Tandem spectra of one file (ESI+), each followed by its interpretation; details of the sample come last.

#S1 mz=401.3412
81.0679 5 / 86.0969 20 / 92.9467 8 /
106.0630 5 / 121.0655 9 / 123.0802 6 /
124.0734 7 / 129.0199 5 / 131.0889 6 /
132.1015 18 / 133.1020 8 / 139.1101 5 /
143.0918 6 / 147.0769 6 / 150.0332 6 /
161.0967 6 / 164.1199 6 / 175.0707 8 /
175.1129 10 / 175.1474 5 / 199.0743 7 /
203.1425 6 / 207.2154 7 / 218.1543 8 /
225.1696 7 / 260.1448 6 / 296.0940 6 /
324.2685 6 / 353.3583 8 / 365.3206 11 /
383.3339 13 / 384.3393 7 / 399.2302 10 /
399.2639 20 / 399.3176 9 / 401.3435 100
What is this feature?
Precursor loses 2 H2O to 365.3206. Low-mass fragments fit 132.1015 C6H14NO2+, 123.0802 C8H11O+, 86.0969 C5H12N+. No confident formula. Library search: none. Observed at 8.1 min.

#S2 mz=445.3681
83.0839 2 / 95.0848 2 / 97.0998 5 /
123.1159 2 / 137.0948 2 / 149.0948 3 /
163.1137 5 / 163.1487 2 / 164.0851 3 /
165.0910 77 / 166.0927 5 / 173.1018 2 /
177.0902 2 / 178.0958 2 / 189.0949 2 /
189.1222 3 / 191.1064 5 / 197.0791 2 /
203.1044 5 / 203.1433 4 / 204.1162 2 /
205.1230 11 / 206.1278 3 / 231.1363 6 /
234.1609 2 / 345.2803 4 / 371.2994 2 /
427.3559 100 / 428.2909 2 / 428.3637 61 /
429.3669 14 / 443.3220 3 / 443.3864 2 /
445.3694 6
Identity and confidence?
Ion C29H49O3+, likely [M+H]+ of C29H48O3; structure open. Observed at 8.2 min.
Peak formulas, by exact mass: 165.0910 C10H13O2+ | 191.1064 C12H15O2+ | 205.1230 C13H17O2+ | 427.3559 C29H47O2+ (H2O lost) | 428.3637 C29H48O2+• | 445.3694 precursor
Candidates for C29H48O3 [M+H]+, with the chance of each: Cc1c(C)c2c(c(C)c1O)CC(=O)C(C)(CCCC(C)CCCC(C)CCCC(C)C)O2: 0.04 | Cc1c(C)c2c(c(C)c1O)CCC(C)(CCCC(C)CCCC(C)CCCC(C)C=O)O2 (in silico): 0.03 | Cc1c(C)c2c(c(C)c1O)CCC(C)(CCCC(C)CCCC(C)CCCC1(C)CO1)O2 (in silico): 0.03 | none of these: 0.90

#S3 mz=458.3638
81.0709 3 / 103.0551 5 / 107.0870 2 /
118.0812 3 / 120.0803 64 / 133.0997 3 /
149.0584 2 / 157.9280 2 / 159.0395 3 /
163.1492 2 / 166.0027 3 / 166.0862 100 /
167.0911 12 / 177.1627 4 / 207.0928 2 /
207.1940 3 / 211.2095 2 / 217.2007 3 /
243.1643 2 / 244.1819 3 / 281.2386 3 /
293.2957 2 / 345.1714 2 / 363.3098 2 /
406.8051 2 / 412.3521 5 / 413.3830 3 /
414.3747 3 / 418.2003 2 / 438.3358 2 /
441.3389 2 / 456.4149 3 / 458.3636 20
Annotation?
Tentatively the lipid FA 20:1 amide of phenylalanine (C29H47NO3, [M+H]+). This scan alone may not settle the call. Observed at 8.2 min.
Peak formulas, by exact mass: 103.0551 C8H7+ | 120.0803 C8H10N+ | 166.0862 C9H12NO2+ | 177.1627 C13H21+ | 458.3636 precursor

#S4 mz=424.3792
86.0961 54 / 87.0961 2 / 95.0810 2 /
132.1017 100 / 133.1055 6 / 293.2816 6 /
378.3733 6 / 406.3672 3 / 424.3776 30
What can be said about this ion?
Tentatively the lipid FA 20:1 amide of leucine (C26H49NO3, [M+H]+). Observed at 8.2 min.
Peak formulas, by exact mass: 86.0961 C5H12N+ | 132.1017 C6H14NO2+ | 378.3733 C25H48NO+ (CH2O2 lost) | 424.3776 precursor

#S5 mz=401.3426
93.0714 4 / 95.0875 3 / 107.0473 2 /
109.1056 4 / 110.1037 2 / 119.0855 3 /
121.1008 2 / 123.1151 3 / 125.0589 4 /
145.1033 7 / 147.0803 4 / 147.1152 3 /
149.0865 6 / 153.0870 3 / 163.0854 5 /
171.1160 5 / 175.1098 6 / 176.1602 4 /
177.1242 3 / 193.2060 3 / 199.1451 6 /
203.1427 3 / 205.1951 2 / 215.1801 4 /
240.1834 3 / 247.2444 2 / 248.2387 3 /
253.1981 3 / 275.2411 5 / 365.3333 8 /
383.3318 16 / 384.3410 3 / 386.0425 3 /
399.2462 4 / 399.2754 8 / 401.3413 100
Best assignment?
Best ion formula, uncertain: C27H45O2+. This scan alone may not settle the call. Observed at 8.2 min.

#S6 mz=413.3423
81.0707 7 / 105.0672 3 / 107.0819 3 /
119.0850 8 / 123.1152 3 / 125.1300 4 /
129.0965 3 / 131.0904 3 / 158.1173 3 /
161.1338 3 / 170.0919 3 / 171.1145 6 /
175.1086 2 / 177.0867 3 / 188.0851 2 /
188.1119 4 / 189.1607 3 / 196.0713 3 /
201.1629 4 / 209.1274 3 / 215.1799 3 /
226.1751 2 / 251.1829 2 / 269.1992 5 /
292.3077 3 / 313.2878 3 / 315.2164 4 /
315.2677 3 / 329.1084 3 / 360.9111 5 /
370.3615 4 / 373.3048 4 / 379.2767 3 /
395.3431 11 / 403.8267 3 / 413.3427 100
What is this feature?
Ion C28H45O2+, likely [M+H]+ of C28H44O2; structure open. Observed at 8.2 min.

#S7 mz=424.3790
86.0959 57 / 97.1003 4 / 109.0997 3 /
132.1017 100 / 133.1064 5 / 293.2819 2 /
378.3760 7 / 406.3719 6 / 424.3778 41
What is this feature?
Tentatively the lipid FA 20:1 amide of leucine (C26H49NO3, [M+H]+). Observed at 8.2 min.
Peak formulas, by exact mass: 86.0959 C5H12N+ | 97.1003 C7H13+ | 132.1017 C6H14NO2+ | 424.3778 precursor

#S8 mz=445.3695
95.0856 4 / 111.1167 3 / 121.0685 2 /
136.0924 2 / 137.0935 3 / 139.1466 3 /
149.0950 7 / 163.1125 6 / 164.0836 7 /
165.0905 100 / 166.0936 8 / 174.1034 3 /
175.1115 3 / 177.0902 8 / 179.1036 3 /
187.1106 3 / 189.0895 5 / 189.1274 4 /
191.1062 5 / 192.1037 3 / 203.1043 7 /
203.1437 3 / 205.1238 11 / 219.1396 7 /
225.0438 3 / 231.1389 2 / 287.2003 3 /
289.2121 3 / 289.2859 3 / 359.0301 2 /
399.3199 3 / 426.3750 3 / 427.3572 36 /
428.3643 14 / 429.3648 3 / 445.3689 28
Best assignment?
Ion C29H49O3+, likely [M+H]+ of C29H48O3; structure open. Observed at 8.2 min.
Peak formulas, by exact mass: 149.0950 C10H13O+ | 163.1125 C11H15O+ | 165.0905 C10H13O2+ | 177.0902 C11H13O2+ | 189.1274 C13H17O+ | 191.1062 C12H15O2+ | 427.3572 C29H47O2+ (H2O lost) | 428.3643 C29H48O2+• | 445.3689 precursor
Candidates for C29H48O3 [M+H]+, with the chance of each: Cc1c(C)c2c(c(C)c1O)CC(=O)C(C)(CCCC(C)CCCC(C)CCCC(C)C)O2: 0.04 | Cc1c(C)c2c(c(C)c1O)CCC(C)(CCCC(C)CCCC(C)CCCC(C)C=O)O2 (in silico): 0.03 | Cc1c(C)c2c(c(C)c1O)CCC(C)(CCCC(C)CCCC(C)CCCC1(C)CO1)O2 (in silico): 0.03 | none of these: 0.90

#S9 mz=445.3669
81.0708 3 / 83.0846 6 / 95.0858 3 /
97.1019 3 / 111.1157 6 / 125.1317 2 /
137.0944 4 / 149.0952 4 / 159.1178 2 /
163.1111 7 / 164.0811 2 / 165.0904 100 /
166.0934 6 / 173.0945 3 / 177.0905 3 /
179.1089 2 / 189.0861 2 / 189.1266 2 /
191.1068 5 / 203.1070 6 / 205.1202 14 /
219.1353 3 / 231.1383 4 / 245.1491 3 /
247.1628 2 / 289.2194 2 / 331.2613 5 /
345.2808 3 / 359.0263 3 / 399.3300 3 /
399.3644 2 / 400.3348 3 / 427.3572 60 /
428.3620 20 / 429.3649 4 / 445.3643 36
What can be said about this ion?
Ion C29H49O3+, likely [M+H]+ of C29H48O3; structure open. Likely class: Prenol lipids. Observed at 8.2 min.
Peak formulas, by exact mass: 83.0846 C6H11+ | 111.1157 C8H15+ | 149.0952 C10H13O+ | 163.1111 C11H15O+ | 165.0904 C10H13O2+ | 191.1068 C12H15O2+ | 203.1070 C13H15O2+ | 231.1383 C15H19O2+ | 427.3572 C29H47O2+ (H2O lost) | 445.3643 precursor
Candidates for C29H48O3 [M+H]+, with the chance of each: Cc1c(C)c2c(c(C)c1O)CC(=O)C(C)(CCCC(C)CCCC(C)CCCC(C)C)O2: 0.04 | Cc1c(C)c2c(c(C)c1O)CCC(C)(CCCC(C)CCCC(C)CCCC(C)C=O)O2 (in silico): 0.03 | Cc1c(C)c2c(c(C)c1O)CCC(C)(CCCC(C)CCCC(C)CCCC1(C)CO1)O2 (in silico): 0.03 | none of these: 0.90

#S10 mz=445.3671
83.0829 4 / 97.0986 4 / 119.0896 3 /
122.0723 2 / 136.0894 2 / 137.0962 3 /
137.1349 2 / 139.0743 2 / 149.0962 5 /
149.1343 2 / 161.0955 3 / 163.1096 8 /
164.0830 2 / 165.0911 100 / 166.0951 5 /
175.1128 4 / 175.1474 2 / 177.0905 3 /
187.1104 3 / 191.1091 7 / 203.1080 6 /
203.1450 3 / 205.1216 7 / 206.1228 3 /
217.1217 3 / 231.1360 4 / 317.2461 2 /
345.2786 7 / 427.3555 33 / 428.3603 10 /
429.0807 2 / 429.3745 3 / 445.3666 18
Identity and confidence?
Ion C29H49O3+, likely [M+H]+ of C29H48O3; structure open. Observed at 8.2 min.
Peak formulas, by exact mass: 149.0962 C10H13O+ | 165.0911 C10H13O2+ | 205.1216 C13H17O2+ | 345.2786 C23H37O2+ (C6H12O lost) | 427.3555 C29H47O2+ (H2O lost) | 445.3666 precursor
Candidates for C29H48O3 [M+H]+, with the chance of each: Cc1c(C)c2c(c(C)c1O)CC(=O)C(C)(CCCC(C)CCCC(C)CCCC(C)C)O2: 0.09 | Cc1c(C)c2c(c(C)c1O)CCC(C)(CCCC(C)CCCC(C)CCCC1(C)CO1)O2 (in silico): 0.07 | Cc1c(C)c2c(c(C)c1O)CCC(C)(CCCC(C)CCCC(C)CCC1OC1(C)C)O2 (in silico): 0.03 | none of these: 0.81

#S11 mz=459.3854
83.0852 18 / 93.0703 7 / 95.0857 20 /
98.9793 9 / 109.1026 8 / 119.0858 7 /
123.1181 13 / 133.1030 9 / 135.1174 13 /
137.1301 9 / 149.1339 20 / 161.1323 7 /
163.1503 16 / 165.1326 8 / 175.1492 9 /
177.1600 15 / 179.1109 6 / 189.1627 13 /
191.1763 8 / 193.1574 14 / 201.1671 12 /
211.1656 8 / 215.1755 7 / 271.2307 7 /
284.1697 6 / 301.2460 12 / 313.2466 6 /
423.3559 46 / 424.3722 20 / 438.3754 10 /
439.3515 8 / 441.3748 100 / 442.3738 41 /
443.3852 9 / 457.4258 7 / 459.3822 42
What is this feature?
Best ion formula, uncertain: C30H51O3+. This scan alone may not settle the call. Observed at 8.3 min.

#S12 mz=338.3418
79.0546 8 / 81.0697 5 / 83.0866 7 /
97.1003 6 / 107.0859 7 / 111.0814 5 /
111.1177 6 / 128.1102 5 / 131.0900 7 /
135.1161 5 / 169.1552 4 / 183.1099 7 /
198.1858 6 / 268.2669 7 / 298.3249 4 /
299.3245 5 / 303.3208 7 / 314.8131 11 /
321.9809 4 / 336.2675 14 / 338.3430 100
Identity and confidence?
The ion is C22H44NO+. This scan alone may not settle the call. Observed at 8.4 min.

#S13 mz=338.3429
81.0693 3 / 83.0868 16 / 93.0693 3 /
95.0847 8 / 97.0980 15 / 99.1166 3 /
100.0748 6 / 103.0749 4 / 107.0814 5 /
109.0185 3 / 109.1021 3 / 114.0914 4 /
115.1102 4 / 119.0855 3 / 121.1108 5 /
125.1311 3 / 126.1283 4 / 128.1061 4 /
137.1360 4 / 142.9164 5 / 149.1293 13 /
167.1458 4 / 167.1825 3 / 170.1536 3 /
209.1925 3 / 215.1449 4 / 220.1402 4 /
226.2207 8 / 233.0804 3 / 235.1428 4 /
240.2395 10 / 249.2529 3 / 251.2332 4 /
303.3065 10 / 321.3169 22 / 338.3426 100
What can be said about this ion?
The ion is C22H44NO+. This scan alone may not settle the call. Observed at 8.4 min.

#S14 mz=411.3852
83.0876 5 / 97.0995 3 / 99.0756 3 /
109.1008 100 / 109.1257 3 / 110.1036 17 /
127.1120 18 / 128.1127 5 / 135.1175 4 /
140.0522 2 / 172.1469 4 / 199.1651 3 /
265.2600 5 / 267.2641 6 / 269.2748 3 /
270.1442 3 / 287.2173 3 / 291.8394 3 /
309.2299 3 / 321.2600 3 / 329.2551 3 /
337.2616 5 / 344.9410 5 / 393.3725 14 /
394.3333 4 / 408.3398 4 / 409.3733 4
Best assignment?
Ion C26H51O3+, likely [M+H]+ of C26H50O3; structure open. This scan alone may not settle the call. Observed at 8.4 min.
Peak formulas, by exact mass: 109.1008 C8H13+ | 127.1120 C8H15O+ | 135.1175 C10H15+ | 393.3725 C26H49O2+ (H2O lost)

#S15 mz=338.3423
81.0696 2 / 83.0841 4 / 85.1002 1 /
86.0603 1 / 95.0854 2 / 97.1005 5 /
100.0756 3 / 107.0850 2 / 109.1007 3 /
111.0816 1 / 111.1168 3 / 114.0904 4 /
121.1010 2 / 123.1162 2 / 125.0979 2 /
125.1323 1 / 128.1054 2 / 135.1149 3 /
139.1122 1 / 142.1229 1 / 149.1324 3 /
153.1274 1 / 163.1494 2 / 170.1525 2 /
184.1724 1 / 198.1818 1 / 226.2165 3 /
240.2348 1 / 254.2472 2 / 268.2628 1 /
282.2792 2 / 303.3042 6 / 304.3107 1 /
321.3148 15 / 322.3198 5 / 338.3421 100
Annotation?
Tentatively the lipid FA 22:1 amide (C22H43NO, [M+H]+). Observed at 8.4 min.
Peak formulas, by exact mass: 81.0696 C6H9+ | 85.1002 C6H13+ | 86.0603 C4H8NO+ | 95.0854 C7H11+ | 97.1005 C7H13+ | 100.0756 C5H10NO+ | 107.0850 C8H11+ | 109.1007 C8H13+ | 111.1168 C8H15+ | 114.0904 C6H12NO+ | 121.1010 C9H13+ | 123.1162 C9H15+ | 125.1323 C9H17+ | 139.1122 C9H15O+ (C13H29N lost) | 142.1229 C8H16NO+ (C14H28 lost) | 149.1324 C11H17+ (C11H27NO lost) | 153.1274 C10H17O+ (C12H27N lost) | 226.2165 C14H28NO+ (C8H16 lost) | 254.2472 C16H32NO+ (C6H12 lost) | 268.2628 C17H34NO+ (C5H10 lost) | 282.2792 C18H36NO+ (C4H8 lost) | 303.3042 C22H39+ (H2O + NH3 lost) | 321.3148 C22H41O+ (NH3 lost) | 338.3421 precursor

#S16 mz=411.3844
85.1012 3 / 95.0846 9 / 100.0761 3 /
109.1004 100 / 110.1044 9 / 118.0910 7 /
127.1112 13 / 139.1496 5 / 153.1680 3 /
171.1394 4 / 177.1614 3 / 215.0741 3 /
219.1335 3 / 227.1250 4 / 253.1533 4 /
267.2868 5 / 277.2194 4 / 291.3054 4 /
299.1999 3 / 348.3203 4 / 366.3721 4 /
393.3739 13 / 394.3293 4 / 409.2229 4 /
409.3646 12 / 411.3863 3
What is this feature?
The ion is C26H51O3+. This scan alone may not settle the call. Observed at 8.4 min.
Peak formulas, by exact mass: 95.0846 C7H11+ | 109.1004 C8H13+ | 127.1112 C8H15O+ | 411.3863 precursor
Candidates for C26H50O3 [M+H]+, with the chance of each: 4-(oxolan-2-yl)butan-2-yl octadecanoate, CCCCCCCCCCCCCCCCCC(=O)OC(C)CCC1CCCO1: 0.11 | octyl (Z,12R)-12-hydroxyoctadec-9-enoate, CCCCCCCCOC(=O)CCCCCCCC=CCC(O)CCCCCC: 0.03 | none of these: 0.86

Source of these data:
Sample origin: Homo sapiens
MS platform: maXis
Study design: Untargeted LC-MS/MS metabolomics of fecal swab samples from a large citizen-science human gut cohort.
Clinical group: unhealthy (not otherwise specified)
Extract: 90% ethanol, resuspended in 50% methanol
Material: feces
Dataset: AmericanGut3K dataset
